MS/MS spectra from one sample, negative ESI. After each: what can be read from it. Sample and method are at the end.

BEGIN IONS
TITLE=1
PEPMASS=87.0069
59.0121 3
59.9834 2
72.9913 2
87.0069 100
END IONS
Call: Likely inorganic or metal-containing ion. This scan alone may not settle the call. Estimated probability 0.78. Eluted at 842 s. Collision energy 30.

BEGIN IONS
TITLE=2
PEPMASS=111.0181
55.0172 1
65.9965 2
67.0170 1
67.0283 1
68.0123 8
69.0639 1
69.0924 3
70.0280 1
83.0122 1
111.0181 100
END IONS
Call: Precursor loses HNCO to 68.0123, CO2 to 67.0283, CH3NO to 65.9965. Eluted at 842 s. Collision energy 30.

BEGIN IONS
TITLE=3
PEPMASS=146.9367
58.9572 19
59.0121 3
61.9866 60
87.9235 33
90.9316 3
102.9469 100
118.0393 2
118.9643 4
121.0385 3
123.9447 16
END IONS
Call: Likely inorganic or metal-containing ion. Estimated probability 0.80. Eluted at 842 s. Collision energy 30.

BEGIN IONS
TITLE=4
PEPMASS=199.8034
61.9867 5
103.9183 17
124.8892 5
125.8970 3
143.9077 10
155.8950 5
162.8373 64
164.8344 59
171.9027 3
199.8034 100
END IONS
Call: Likely inorganic or metal-containing ion. This scan alone may not settle the call. Estimated probability 0.78. Eluted at 842 s. Collision energy 30.

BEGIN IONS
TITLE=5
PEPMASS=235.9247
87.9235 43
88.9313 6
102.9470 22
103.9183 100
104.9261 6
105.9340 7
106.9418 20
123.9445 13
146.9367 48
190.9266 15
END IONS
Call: Likely inorganic or metal-containing ion. Estimated probability 0.80. Eluted at 843 s. Collision energy 30.

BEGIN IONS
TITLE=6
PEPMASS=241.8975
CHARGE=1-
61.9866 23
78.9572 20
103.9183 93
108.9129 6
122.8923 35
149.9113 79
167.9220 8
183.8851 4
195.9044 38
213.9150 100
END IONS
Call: Likely inorganic or metal-containing ion. Estimated probability 0.80. Eluted at 843 s. Collision energy 30.

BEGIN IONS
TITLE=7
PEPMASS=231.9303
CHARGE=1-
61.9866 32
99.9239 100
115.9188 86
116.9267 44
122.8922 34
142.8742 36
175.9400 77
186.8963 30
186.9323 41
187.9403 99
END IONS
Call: Likely inorganic or metal-containing ion. Estimated probability 0.80. Eluted at 843 s. Collision energy 30.

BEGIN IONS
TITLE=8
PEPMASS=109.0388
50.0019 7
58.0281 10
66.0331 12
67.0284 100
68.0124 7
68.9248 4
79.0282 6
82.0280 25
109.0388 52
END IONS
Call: Precursor loses HCN to 82.0280, C2H2O to 67.0284, HNCO to 66.0331. Eluted at 843 s. Collision energy 30.

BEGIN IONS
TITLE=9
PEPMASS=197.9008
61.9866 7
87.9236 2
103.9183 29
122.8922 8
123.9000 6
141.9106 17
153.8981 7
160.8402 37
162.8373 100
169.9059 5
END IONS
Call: Likely inorganic or metal-containing ion. Estimated probability 0.80. The spectrum may be mixed. Eluted at 843 s. Collision energy 30.

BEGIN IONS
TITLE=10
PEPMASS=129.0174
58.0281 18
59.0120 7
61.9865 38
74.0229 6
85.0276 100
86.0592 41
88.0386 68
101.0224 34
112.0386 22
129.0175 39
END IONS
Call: Precursor loses CO to 101.0224, CO2 to 85.0276. The spectrum may be mixed. Eluted at 844 s. Collision energy 30.

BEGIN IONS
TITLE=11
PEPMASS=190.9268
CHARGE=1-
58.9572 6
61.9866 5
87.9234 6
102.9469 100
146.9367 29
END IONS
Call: Likely inorganic or metal-containing ion. Estimated probability 0.80. Eluted at 844 s. Collision energy 30.

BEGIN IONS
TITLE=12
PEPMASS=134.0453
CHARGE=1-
65.0125 1
69.0305 2
92.0235 14
107.0344 16 C3H7O4- (HCN lost)
134.0453 100 precursor
END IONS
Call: Composition C4H8NO4-; not identified further. This scan alone may not settle the call. Estimated probability 0.96. Eluted at 844 s. Collision energy 30.

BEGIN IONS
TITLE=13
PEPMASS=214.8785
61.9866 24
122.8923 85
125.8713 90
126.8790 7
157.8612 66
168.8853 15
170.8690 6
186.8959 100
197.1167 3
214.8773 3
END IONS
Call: Likely inorganic or metal-containing ion. Estimated probability 0.80. Eluted at 844 s. Collision energy 30.

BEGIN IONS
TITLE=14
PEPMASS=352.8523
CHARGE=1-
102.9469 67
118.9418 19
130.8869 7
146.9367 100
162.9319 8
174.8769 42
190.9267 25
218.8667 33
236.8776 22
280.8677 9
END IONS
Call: Likely inorganic or metal-containing ion. Estimated probability 0.80. Eluted at 844 s. Collision energy 30.

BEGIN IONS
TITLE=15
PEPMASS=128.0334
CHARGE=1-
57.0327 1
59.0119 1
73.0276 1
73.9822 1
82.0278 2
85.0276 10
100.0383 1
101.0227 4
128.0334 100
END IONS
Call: Precursor loses HCN to 101.0227, HNCO to 85.0276, CH2O2 to 82.0278. Eluted at 845 s. Collision energy 30.

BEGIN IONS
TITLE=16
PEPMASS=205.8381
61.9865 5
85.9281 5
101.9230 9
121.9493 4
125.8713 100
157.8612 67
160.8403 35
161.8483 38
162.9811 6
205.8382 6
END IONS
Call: Likely inorganic or metal-containing ion. Estimated probability 0.80. Eluted at 845 s. Collision energy 30.

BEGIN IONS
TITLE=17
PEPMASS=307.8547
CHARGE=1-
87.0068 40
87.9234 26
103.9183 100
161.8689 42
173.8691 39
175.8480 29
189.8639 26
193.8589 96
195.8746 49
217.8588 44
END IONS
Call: Likely inorganic or metal-containing ion. Estimated probability 0.80. Eluted at 845 s. Collision energy 30.

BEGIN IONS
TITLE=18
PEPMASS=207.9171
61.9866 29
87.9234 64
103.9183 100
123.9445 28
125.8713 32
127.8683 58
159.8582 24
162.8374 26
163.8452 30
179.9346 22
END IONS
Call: Likely inorganic or metal-containing ion. Estimated probability 0.80. The spectrum may be mixed. Eluted at 845 s. Collision energy 30.

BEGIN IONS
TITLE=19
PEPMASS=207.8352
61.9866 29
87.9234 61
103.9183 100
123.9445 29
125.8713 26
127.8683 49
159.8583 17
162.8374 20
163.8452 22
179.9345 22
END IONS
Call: Likely inorganic or metal-containing ion. Estimated probability 0.80. The spectrum may be mixed. Eluted at 846 s. Collision energy 30.

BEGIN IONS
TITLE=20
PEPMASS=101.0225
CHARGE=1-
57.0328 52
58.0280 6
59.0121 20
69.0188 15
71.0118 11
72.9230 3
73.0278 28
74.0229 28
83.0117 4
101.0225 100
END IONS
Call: Precursor loses CO to 73.0278, CH2O to 71.0118, C2H2O to 59.0121, CO2 to 57.0328. Eluted at 846 s. Collision energy 30.

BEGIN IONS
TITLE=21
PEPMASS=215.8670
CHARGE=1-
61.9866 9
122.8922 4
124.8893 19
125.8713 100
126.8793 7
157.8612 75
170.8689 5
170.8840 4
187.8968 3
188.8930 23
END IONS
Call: Likely inorganic or metal-containing ion. Estimated probability 0.80. Eluted at 846 s. Collision energy 30.

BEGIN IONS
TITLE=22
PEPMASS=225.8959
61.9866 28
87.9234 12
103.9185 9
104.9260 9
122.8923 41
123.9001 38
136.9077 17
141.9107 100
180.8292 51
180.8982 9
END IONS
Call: Likely inorganic or metal-containing ion. Estimated probability 0.80. Eluted at 846 s. Collision energy 30.

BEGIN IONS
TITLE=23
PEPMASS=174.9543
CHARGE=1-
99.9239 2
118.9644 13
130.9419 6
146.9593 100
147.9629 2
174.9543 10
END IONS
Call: Reads as calcium adduct ion (CaC3H3O6-). Estimated probability 0.89. Eluted at 846 s. Collision energy 30.

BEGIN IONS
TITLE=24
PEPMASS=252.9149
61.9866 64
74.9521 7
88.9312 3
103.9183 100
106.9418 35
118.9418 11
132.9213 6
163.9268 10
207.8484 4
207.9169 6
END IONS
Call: Likely inorganic or metal-containing ion. Estimated probability 0.80. Eluted at 847 s. Collision energy 30.

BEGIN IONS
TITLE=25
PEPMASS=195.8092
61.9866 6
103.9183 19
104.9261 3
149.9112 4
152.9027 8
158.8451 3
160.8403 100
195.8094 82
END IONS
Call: Likely inorganic or metal-containing ion. Estimated probability 0.80. Eluted at 847 s. Collision energy 30.

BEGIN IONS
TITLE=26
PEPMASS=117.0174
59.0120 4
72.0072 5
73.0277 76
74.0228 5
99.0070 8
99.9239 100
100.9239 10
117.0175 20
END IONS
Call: Likely inorganic or metal-containing ion. Estimated probability 0.80. The spectrum may be mixed. Eluted at 847 s. Collision energy 30.

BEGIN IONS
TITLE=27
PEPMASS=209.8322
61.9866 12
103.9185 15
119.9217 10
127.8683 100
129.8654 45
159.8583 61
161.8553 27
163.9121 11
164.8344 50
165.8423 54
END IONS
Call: Likely inorganic or metal-containing ion. Estimated probability 0.80. Eluted at 847 s. Collision energy 30.

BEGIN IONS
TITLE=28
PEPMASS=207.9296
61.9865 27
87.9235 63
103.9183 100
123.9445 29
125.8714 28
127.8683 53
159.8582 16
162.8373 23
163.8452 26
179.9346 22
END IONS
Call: Likely inorganic or metal-containing ion. Estimated probability 0.80. Eluted at 848 s. Collision energy 30.

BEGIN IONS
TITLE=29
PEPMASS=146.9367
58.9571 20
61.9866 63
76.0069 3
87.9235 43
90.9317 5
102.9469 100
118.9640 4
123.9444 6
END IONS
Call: Likely inorganic or metal-containing ion. Estimated probability 0.80. Eluted at 848 s. Collision energy 30.

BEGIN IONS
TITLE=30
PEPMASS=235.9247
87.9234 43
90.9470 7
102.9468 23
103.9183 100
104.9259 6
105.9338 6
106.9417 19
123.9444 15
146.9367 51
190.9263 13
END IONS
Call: Likely inorganic or metal-containing ion. Estimated probability 0.80. Eluted at 849 s. Collision energy 30.

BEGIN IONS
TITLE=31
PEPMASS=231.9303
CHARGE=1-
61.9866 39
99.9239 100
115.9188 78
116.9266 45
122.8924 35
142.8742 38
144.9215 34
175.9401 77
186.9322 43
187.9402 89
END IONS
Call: Likely inorganic or metal-containing ion. Estimated probability 0.80. Eluted at 849 s. Collision energy 30.

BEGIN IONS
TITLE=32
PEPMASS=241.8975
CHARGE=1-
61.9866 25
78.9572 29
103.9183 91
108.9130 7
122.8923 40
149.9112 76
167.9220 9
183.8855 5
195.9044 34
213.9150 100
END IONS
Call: Likely inorganic or metal-containing ion. Estimated probability 0.80. Eluted at 849 s. Collision energy 30.

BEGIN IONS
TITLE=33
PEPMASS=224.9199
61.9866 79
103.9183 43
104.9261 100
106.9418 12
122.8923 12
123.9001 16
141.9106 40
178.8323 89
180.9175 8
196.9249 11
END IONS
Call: Likely inorganic or metal-containing ion. Estimated probability 0.80. The spectrum may be mixed. Eluted at 849 s. Collision energy 30.

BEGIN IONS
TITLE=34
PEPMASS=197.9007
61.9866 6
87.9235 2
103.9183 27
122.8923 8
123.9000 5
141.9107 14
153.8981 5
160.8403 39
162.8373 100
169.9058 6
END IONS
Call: Likely inorganic or metal-containing ion. Estimated probability 0.80. The spectrum may be mixed. Eluted at 849 s. Collision energy 30.

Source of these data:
Organism or sample type: Homo sapiens
Preparation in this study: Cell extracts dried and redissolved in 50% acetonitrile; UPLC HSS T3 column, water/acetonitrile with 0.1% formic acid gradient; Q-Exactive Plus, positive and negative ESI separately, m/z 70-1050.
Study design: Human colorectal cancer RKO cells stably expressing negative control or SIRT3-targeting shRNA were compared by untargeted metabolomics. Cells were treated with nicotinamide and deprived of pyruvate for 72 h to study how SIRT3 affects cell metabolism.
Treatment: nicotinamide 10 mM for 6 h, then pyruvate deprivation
Method: negative mode, HSS T3 reversed phase
Genotype: wild type (negative control shRNA)
Strain: RKO
Material: colorectal cancer cells
Time: 72 h pyruvate deprivation
Dataset: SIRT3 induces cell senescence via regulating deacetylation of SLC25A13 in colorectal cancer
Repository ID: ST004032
